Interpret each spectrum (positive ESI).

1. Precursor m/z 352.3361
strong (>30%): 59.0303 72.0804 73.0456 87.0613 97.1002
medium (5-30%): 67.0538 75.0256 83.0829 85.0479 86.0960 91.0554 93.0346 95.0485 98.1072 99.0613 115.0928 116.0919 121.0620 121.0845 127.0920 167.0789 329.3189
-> Small ions: 121.0845 C5H13O3+, 97.1002 C7H13+, 86.0960 C5H12N+, 72.0804 C4H10N+, 67.0538 C5H7+. Eluted at 1327 s.

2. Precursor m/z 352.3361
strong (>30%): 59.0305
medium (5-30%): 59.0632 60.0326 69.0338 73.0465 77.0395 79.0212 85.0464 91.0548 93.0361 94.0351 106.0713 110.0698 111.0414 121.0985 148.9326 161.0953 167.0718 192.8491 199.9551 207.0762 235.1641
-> Small ions: 110.0698 C5H8N3+, 69.0338 C4H5O+. Eluted at 1327 s.

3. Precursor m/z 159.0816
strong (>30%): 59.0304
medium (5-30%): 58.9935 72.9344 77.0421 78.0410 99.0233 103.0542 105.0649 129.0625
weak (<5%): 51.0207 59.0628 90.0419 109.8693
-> Small ions: 103.0542 C8H7+. Eluted at 1328 s.

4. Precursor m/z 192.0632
strong (>30%): 121.0265 [C7H5O2+ (loss of C3H5NO)] 162.0526 [C9H8NO2+ (loss of CH2O)]
medium (5-30%): 56.9619 87.0538 92.0515 94.0632 97.0614 107.0476 [C7H7O+ (loss of C3H3NO2)] 119.0492 [C8H7O+ (loss of C2H3NO2)] 120.0429 [C7H6NO+ (loss of C3H4O2)] 134.0569 135.0439 [C8H7O2+ (loss of C2H3NO)] 147.0450 150.9806 163.0539 165.0546 192.0629 [C10H10NO3+ precursor]
weak (<5%): 121.0740 121.9339 162.1046 163.0355 163.1030
-> Best ion formula, uncertain: C10H10NO3+. Confidence 0.59. Eluted at 1329 s.

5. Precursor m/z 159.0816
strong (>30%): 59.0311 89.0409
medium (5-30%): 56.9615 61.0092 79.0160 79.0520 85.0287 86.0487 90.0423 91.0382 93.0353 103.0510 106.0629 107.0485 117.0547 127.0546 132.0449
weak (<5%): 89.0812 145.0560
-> Neutral losses: CH4O to 127.0546. Eluted at 1332 s.

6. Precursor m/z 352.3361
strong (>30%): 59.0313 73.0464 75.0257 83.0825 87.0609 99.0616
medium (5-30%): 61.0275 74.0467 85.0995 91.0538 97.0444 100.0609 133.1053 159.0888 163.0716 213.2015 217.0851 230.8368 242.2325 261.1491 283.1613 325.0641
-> Small ions: 91.0538 C7H7+, 85.0995 C6H13+, 61.0275 C2H5O2+. Possible markers: 91.0538 (benzyl or tropylium). Eluted at 1333 s.

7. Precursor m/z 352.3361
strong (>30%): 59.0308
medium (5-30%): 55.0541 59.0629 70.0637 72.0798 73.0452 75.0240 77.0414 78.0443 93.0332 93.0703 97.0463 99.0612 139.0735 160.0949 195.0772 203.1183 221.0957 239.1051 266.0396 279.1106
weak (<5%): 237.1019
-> Small ions: 93.0332 C6H5O+, 72.0798 C4H10N+, 70.0637 C4H8N+, 55.0541 C4H7+. Eluted at 1334 s.

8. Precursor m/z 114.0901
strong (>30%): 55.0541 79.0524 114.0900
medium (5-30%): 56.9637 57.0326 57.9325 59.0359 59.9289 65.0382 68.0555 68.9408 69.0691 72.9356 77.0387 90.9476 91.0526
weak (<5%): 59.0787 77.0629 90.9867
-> Best ion formula, uncertain: C6H12NO+. Eluted at 1334 s.

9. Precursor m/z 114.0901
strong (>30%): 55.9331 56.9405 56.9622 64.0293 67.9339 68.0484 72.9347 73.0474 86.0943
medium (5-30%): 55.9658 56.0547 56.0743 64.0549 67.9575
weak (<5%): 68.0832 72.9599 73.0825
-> Likely formula C6H11NO ([M+H]+, ion C6H12NO+). Much of the strong signal is not assigned to this ion. Eluted at 1335 s.

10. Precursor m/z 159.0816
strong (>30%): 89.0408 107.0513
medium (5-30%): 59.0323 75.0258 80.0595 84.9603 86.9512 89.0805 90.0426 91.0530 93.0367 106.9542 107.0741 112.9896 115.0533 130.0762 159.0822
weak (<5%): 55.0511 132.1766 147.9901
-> Tentative formulas, best first: C8H15OS+ (score 0.34, explains 40%). Eluted at 1337 s.

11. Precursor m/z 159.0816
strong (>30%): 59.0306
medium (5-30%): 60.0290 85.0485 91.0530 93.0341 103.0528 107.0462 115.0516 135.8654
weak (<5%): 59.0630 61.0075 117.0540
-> Unassigned. Eluted at 1338 s.

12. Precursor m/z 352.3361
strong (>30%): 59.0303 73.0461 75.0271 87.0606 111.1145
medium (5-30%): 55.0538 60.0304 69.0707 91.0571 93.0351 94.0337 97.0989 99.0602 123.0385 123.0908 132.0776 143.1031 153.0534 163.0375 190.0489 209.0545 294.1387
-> Small ions: 123.0908 C7H11N2+, 55.0538 C4H7+. Eluted at 1338 s.

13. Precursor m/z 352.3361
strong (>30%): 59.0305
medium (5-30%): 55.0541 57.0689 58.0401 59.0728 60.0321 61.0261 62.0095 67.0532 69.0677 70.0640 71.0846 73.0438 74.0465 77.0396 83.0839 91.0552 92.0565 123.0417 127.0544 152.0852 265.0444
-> Small ions: 83.0839 C6H11+, 71.0846 C5H11+, 70.0640 C4H8N+, 67.0532 C5H7+, 57.0689 C4H9+, 55.0541 C4H7+. Eluted at 1339 s.

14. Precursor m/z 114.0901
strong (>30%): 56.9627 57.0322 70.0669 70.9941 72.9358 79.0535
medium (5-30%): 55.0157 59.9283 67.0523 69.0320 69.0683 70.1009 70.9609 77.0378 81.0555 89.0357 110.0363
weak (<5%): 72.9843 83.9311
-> Best ion formula, uncertain: C6H12NO+. Much of the strong signal is not assigned to this ion. Eluted at 1339 s.

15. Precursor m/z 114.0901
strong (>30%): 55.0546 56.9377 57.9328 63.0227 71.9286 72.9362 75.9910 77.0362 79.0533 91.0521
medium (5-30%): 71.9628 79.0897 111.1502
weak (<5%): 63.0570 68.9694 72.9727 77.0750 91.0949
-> Best ion formula, uncertain: C6H12NO+. Much of the strong signal is not assigned to this ion. Eluted at 1340 s.

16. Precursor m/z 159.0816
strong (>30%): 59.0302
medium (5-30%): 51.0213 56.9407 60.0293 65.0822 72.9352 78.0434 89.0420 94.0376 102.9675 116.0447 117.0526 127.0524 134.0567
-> No annotation. Eluted at 1342 s.

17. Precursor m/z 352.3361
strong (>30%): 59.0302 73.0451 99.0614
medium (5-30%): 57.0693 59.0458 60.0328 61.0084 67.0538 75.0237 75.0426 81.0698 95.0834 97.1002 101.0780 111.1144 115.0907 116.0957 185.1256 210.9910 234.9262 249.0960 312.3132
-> Small ions: 97.1002 C7H13+, 81.0698 C6H9+, 75.0426 C3H7O2+, 67.0538 C5H7+, 57.0693 C4H9+. Eluted at 1343 s.

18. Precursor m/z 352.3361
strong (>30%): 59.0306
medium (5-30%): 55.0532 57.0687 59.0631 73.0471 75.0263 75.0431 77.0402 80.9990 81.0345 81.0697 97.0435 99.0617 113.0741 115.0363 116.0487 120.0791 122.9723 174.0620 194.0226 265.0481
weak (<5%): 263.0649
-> Small ions: 120.0791 C8H10N+, 116.0487 C8H6N+, 81.0697 C6H9+, 75.0431 C3H7O2+, 57.0687 C4H9+, 55.0532 C4H7+. Eluted at 1343 s.

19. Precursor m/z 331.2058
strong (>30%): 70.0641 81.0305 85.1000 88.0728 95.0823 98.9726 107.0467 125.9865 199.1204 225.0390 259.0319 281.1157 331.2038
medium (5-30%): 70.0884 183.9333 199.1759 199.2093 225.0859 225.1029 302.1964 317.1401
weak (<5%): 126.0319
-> Small ions: 85.1000 C6H13+, 70.0641 C4H8N+. Possible markers: 70.0641 (proline immonium). Eluted at 1345 s.

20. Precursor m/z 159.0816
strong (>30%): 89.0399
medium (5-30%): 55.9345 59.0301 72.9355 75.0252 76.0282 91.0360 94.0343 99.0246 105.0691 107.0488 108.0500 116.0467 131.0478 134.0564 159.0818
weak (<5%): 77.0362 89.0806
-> Small ions: 107.0488 C7H7O+, 105.0691 C8H9+. Eluted at 1347 s.

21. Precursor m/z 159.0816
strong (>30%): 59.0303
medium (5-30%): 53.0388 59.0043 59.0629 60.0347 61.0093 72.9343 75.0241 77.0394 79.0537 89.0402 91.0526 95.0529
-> Small ions: 79.0537 C6H7+, 53.0388 C4H5+. Eluted at 1347 s.

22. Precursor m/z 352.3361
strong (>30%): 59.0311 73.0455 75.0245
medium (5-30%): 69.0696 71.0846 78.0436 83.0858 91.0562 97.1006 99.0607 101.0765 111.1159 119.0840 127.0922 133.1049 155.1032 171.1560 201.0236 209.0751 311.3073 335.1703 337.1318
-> Small ions: 119.0840 C9H11+, 111.1159 C8H15+, 97.1006 C7H13+, 83.0858 C6H11+, 71.0846 C5H11+, 69.0696 C5H9+. Eluted at 1349 s.

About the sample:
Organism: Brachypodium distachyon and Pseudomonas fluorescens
Mass spectrometer: 6520 Quadrupole Time-of-Flight LC/MS
Preparation in this study: Nutrient solution centrifuged, 1.6 mL dried and redissolved in 100 uL water; 20 uL injected on C18 (Hypersil Gold AQ) column, water/acetonitrile formic acid gradient, Agilent 6520 qTOF, positive mode, m/z 100-1500.
Strain: Bd21 and SBW25
Material: plant growth solution
Title: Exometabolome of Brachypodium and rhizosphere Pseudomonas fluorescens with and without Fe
